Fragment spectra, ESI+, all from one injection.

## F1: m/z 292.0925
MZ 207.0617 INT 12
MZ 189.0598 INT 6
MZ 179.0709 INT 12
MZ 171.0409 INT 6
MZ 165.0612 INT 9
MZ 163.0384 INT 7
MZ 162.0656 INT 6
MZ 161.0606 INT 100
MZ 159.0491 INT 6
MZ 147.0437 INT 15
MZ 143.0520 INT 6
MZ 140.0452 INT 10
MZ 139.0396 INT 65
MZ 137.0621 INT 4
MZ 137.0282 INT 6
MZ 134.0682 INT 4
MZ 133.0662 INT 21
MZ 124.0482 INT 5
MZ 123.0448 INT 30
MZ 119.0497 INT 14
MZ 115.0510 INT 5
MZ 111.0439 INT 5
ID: Formula candidates: C13H14N3O5+ (score 0.65, explains 71%). Top candidate: [M+H]+ of C13H13N3O5. Assuming C13H14N3O5+: fragment formulas: 179.0709 C10H11O3+, 171.0409 C6H7N2O4+, 163.0384 C9H7O3+, 161.0606 C10H9O2+, 147.0437 C9H7O2+, 139.0396 C7H7O3+, 123.0448 C7H7O2+, 119.0497 C8H7O+, 115.0510 C4H7N2O2+, 111.0439 C6H7O2+. Eluted at 122 s.

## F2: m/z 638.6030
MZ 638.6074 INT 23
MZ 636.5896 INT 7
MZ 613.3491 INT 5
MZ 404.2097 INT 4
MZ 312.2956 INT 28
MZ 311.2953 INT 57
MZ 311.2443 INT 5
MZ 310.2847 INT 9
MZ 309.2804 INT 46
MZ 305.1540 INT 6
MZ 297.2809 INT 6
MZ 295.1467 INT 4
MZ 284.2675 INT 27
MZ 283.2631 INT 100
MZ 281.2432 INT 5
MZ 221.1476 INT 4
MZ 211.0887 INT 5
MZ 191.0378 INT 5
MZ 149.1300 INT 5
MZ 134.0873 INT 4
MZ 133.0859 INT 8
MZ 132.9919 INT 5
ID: Best ion formula, uncertain: C40H80NO4+. Confidence 0.85. Eluted at 584 s.
Annotated peaks: m/z 283.2631 C18H35O2+; m/z 297.2809 C19H37O2+; m/z 309.2804 C20H37O2+; m/z 311.2953 C20H39O2+; m/z 638.6074 precursor

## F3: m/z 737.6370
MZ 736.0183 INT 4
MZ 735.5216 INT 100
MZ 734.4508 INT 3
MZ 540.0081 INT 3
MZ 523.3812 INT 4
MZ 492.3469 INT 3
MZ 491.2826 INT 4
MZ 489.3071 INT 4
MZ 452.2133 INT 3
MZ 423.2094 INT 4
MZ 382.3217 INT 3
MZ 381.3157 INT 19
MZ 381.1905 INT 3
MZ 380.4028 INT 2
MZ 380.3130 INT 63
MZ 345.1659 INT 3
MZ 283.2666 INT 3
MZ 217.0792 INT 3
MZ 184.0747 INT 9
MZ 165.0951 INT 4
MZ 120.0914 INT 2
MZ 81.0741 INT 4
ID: Best ion formula, uncertain: C42H86N2NaO6+. Another ion of the same compound would help confirm this. Eluted at 417 s.

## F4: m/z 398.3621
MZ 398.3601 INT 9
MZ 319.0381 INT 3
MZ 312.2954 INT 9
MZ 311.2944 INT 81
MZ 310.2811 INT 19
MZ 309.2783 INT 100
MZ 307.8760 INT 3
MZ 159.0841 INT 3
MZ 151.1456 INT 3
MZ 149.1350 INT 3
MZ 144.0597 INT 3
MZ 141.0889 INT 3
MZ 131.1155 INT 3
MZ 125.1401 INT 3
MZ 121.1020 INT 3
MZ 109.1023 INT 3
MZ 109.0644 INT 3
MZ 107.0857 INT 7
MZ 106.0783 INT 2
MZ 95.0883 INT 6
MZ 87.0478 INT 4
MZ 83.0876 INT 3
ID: Best ion formula, uncertain: C24H48NO3+. This scan alone may not settle the call. Confidence 0.88. Eluted at 407 s.
Annotated peaks: m/z 107.0857 C8H11+; m/z 309.2783 C20H37O2+ (C4H11NO lost); m/z 311.2944 C20H39O2+ (C4H9NO lost); m/z 398.3601 precursor
Candidates for C24H48NO3 [M]+, with the chance of each: CCCCCCCCC=CCCCCCCCC(=O)OCC[N+](C)(C)CCO (37%); something else (63%)

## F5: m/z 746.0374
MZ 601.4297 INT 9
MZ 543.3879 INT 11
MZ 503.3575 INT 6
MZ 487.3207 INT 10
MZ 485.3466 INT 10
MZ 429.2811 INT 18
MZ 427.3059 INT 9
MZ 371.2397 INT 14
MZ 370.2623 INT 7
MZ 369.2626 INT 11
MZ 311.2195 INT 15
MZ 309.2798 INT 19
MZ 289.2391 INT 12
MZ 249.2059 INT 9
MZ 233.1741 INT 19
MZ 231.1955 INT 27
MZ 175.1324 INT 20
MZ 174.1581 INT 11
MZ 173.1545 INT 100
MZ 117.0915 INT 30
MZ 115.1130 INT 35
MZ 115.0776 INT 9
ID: By mass alone: 117.0915 C6H13O2+. Eluted at 556 s.

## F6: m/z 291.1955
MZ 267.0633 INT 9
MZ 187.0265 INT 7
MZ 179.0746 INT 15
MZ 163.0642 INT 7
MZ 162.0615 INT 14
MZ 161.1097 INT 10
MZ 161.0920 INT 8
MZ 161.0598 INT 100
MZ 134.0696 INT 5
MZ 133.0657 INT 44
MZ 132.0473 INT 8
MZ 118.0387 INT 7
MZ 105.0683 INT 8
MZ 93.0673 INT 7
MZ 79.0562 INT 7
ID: Composition C18H27O3+; not identified further. This scan alone may not settle the call. Confidence 0.92. Eluted at 148 s.
Annotated peaks: m/z 133.0657 C9H9O+ (C9H18O2 lost); m/z 161.0598 C10H9O2+ (C8H18O lost)
Candidates for C18H26O3 [M+H]+, with the chance of each: octyl 3-(4-methoxyphenyl)prop-2-enoate, CCCCCCCCOC(=O)C=Cc1ccc(OC)cc1 (17%); Octinoxate, CCCCC(CC)COC(=O)C=Cc1ccc(OC)cc1 (4%); something else (79%)

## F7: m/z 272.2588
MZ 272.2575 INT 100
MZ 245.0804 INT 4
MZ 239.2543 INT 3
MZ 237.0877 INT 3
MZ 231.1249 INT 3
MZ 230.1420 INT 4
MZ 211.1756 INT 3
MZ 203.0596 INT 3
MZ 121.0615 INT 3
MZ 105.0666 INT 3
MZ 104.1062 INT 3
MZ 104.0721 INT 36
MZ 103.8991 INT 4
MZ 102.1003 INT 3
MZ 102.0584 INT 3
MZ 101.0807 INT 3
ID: Composition C16H34NO2+; not identified further. Eluted at 296 s.

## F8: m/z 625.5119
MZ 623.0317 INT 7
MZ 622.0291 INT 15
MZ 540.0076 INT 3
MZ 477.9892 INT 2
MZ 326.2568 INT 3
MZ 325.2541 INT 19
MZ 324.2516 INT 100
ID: Ion C34H70N2NaO6+, likely [2M+Na]+ of C17H35NO3; structure open. Another ion of the same compound would help confirm this. Confidence 0.71. Eluted at 333 s.

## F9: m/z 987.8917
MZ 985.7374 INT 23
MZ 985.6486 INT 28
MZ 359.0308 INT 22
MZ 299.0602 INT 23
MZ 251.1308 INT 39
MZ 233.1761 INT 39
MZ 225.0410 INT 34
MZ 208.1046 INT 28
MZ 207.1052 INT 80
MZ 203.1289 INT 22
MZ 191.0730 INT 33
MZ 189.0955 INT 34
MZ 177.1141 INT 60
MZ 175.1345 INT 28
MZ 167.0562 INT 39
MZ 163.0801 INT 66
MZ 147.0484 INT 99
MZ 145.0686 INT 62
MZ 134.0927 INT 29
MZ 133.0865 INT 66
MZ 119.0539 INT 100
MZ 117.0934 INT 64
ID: By mass alone: 133.0865 C6H13O3+. Eluted at 573 s.

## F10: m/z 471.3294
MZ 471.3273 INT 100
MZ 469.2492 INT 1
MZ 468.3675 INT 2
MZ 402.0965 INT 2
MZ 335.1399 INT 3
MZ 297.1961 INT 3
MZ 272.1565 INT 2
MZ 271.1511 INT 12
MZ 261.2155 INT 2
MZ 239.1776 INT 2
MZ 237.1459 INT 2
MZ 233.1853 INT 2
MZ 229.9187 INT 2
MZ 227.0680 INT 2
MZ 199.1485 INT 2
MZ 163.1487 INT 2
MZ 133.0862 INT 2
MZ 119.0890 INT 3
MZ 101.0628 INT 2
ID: By mass alone: 163.1487 C12H19+, 133.0862 C6H13O3+. Eluted at 399 s.

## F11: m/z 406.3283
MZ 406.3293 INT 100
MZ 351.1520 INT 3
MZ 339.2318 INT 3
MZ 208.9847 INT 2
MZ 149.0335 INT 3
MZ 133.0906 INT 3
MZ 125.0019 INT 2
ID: Best ion formula, uncertain: C23H45NNaO3+. Another ion of the same compound would help confirm this. Eluted at 424 s.

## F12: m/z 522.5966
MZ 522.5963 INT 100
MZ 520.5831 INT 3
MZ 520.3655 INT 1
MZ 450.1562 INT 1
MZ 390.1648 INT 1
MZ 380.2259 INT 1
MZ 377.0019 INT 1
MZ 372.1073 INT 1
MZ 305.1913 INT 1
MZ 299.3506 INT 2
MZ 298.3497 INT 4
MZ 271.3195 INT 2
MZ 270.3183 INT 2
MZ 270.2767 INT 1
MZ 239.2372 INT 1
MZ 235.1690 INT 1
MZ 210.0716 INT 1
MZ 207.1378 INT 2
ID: Composition C36H76N+; not identified further. Eluted at 474 s.

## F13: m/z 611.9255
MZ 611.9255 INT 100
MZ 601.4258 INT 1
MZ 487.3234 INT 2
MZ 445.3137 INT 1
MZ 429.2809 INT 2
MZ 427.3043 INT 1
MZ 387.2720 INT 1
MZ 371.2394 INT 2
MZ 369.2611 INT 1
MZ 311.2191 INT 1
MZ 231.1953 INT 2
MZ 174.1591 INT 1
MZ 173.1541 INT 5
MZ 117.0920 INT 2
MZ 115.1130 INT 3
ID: By mass alone: 117.0920 C6H13O2+. Eluted at 511 s.

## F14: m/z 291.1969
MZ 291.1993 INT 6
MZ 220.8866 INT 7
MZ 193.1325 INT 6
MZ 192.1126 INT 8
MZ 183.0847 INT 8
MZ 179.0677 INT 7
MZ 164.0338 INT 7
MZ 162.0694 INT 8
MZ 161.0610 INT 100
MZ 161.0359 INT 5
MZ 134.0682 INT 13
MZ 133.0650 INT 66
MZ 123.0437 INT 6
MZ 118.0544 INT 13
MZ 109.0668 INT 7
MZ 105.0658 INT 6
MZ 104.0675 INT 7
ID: Composition C18H27O3+; not identified further. This scan alone may not settle the call. Eluted at 184 s.

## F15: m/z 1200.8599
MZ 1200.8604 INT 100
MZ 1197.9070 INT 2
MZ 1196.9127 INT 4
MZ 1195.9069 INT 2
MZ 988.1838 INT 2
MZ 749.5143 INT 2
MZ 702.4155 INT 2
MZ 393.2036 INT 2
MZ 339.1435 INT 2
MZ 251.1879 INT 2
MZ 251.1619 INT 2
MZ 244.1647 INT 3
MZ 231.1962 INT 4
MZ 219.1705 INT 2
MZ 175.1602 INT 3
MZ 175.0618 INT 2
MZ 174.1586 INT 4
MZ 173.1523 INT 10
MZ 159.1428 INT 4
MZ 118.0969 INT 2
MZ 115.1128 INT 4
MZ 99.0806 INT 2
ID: By mass alone: 118.0969 C4H12N3O+, 115.1128 C7H15O+. Eluted at 514 s.

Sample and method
Source: Homo sapiens
Acquired on: maXis
Study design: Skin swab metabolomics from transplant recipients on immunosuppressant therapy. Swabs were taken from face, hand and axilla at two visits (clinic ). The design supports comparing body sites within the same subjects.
Run details: side: Right; time: lab visit; extract: methanol 100%; method: reverse phase C18, ESI positive, maXis Impact HD; material: axilla skin swab; clinical group: transplant recipients, chronic illness; treatment: immunosuppressant therapy after organ transplant
Study: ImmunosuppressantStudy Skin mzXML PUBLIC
